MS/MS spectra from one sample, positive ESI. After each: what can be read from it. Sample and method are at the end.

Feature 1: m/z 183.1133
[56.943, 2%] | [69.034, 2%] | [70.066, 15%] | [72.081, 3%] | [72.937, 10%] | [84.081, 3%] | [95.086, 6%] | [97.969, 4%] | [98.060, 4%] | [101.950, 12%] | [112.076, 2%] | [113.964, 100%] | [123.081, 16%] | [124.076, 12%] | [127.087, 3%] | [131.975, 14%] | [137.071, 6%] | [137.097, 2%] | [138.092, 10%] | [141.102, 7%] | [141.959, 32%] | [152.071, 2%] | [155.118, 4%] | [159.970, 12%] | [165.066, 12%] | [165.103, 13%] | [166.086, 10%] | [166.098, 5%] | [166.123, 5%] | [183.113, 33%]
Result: Tentative composition C9H15N2O2+. This scan alone may not settle the call. Much of the strong signal is not assigned to this ion. Eluted at 48 s.

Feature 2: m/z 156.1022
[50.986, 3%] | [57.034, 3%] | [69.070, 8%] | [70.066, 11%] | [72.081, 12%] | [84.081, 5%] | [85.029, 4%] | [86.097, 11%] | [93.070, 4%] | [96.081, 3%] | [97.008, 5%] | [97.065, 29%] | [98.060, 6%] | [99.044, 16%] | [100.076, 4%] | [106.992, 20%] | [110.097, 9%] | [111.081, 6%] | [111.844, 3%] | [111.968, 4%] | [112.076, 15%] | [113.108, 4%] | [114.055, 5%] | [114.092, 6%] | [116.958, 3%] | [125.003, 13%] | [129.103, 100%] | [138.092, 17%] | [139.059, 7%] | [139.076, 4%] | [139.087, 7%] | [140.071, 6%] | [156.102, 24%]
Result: Likely formula C8H13NO2 ([M+H]+, ion C8H14NO2+). Eluted at 48 s.

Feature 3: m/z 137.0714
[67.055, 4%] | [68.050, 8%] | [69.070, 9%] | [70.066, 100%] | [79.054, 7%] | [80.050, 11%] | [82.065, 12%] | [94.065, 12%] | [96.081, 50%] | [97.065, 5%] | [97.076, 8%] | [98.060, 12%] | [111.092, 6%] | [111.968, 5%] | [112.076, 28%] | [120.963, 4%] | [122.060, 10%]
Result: Tentative composition C7H9N2O+. Confidence 0.54. Eluted at 49 s.
Peak assignments: 68.050 = C4H6N+; 69.070 = C5H9+; 70.066 = C4H8N+; 79.054 = C6H7+; 80.050 = C5H6N+; 82.065 = C5H8N+; 94.065 = C6H8N+; 97.065 = C6H9O+; 98.060 = C5H8NO+
Structure candidates for C7H10N2O2 [M+H-H2O]+, most likely first: Cyclo-prolylglycine, O=C1NCC(=O)N2CCCC12, p=27%; something else, p=73%

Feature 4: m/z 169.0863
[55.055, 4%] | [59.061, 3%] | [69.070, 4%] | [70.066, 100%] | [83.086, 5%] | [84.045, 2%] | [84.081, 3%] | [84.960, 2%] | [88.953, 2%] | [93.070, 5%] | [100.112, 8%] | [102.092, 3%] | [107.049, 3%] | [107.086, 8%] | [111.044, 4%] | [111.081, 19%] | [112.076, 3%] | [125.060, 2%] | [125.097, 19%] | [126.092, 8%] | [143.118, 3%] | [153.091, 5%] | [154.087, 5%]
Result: Losses from the precursor: CO2 to 125.097. Fragments with one fitting formula: 125.097 C8H13O+, 111.081 C7H11O+, 107.086 C8H11+, 93.070 C7H9+. Eluted at 49 s.

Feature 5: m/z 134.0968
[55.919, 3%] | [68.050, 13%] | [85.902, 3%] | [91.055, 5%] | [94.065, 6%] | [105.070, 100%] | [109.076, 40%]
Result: Likely formula C9H11N ([M+H]+, ion C9H12N+). Confidence 0.79. Eluted at 50 s.
Peak assignments: 68.050 = C4H6N+; 91.055 = C7H7+; 94.065 = C6H8N+; 105.070 = C8H9+
Structure candidates for C9H11N [M+H]+, most likely first: Tetrahydroisoquinoline, c1ccc2c(c1)CCNC2, p=20%; something else, p=80%

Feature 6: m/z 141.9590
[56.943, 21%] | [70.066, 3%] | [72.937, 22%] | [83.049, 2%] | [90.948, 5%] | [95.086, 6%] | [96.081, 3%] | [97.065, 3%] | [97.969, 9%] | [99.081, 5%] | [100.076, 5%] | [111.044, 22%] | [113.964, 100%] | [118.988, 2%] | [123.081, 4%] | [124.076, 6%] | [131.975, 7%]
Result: Likely iron adduct ion: FeC3H4NO2+. Confidence 0.97. Eluted at 51 s.

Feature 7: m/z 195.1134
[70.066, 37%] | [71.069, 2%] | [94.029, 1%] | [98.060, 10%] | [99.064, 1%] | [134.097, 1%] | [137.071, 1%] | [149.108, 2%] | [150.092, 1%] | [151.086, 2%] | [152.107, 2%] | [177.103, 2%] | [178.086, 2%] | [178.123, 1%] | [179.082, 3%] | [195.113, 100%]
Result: [M+H]+ of C10H14N2O2; a weak lead is O=C1C2CCCN2C(=O)C2CCCN12 or something close to it. Confidence 0.54. Eluted at 51 s.
Peak assignments: 70.066 = C4H8N+; 98.060 = C5H8NO+; 149.108 = C9H13N2+; 151.086 = C8H11N2O+; 152.107 = C9H14NO+; 177.103 = C10H13N2O+; 178.086 = C10H12NO2+; 179.082 = C9H11N2O2+; 195.113 = C10H15N2O2+ precursor
Structure candidates for C10H14N2O2 [M+H]+, most likely first: O=C1C2CCCN2C(=O)C2CCCN12, p=54%; C=CCC1NC(=O)C2CCCN2C1=O, p=3%; something else, p=43%

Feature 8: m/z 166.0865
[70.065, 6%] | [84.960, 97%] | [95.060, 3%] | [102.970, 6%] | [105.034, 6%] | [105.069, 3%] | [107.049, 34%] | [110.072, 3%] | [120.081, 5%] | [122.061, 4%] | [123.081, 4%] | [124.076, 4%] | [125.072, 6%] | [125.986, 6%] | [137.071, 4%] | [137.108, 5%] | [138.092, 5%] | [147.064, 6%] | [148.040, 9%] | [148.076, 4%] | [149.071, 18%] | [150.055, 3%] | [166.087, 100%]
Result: Composition C9H12NO2+; not identified further. May be an in-source fragment. Eluted at 51 s.

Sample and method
Organism or sample type: Homo sapiens
Instrument: Q Exactive
Material: tooth crown (enamel and dentin)
Treatment: peroxymonosulfate bleaching
Method: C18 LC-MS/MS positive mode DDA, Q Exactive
Study: phase 3 300 human teeth samples
Keywords: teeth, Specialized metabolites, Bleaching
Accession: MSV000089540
